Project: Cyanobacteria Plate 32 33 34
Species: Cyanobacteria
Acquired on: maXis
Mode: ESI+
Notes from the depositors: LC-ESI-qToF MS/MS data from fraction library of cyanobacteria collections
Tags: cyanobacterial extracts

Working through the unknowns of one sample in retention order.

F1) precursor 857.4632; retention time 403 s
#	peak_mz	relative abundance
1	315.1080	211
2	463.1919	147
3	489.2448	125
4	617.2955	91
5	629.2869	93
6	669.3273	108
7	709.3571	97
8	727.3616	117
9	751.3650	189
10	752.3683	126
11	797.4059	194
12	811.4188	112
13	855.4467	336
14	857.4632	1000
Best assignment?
Best ion formula, uncertain: C45H70NaO14+. This ion alone may not settle the call.
Peaks:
- 315.1080 C14H19O8+
- 669.3273 C35H50NaO11+
- 709.3571 C38H54NaO11+
- 727.3616 C38H56NaO12+
- 797.4059 C42H62NaO13+ (C3H8O lost)
- 811.4188 C43H64NaO13+ (C2H6O lost)
- 857.4632 precursor

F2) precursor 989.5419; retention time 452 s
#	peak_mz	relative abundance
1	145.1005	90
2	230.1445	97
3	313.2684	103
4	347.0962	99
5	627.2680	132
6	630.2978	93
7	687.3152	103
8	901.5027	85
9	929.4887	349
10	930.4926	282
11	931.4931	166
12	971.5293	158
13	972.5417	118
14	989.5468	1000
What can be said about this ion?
Precursor loses H2O to 971.5293. By mass alone: 145.1005 C11H13+.

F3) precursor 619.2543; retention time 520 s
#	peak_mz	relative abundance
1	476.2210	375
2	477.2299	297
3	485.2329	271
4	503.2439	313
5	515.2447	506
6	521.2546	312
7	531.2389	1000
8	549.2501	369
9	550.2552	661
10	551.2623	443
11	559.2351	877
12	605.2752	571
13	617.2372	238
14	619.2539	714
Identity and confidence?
Precursor loses C2H4O2 to 559.2351. Candidate ion formulas, none certain: C35H39O10+ 0.16.

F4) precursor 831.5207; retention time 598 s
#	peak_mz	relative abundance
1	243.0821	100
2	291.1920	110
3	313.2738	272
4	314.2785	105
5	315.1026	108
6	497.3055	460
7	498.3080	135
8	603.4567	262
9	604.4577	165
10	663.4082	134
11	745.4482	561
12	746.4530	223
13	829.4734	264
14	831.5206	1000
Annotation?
No confident match or formula.

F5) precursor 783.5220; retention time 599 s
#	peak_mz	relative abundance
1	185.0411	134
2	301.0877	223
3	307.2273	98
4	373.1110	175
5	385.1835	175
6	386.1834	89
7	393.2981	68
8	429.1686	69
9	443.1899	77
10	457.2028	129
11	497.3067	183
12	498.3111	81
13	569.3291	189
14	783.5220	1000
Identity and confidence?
No confident match or formula.

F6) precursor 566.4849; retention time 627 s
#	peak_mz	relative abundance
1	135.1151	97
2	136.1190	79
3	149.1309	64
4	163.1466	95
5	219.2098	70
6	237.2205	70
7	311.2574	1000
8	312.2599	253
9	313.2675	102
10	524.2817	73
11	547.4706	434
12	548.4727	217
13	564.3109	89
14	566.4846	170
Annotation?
Precursor loses H2O to 548.4727.

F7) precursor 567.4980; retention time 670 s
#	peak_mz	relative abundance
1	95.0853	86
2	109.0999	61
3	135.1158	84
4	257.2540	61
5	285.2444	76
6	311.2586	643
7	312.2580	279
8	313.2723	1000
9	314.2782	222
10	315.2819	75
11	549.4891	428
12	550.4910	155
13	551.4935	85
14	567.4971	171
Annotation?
Precursor loses H2O to 549.4891. Candidate ion formulas, none certain: C35H67O5+ 0.95. Top candidate: [M+H]+ of C35H66O5. If C35H67O5+: main product ions: 549.4891 C35H65O4+, 313.2723 C19H37O3+, 311.2586 C19H35O3+, 135.1158 C10H15+, 95.0853 C7H11+.
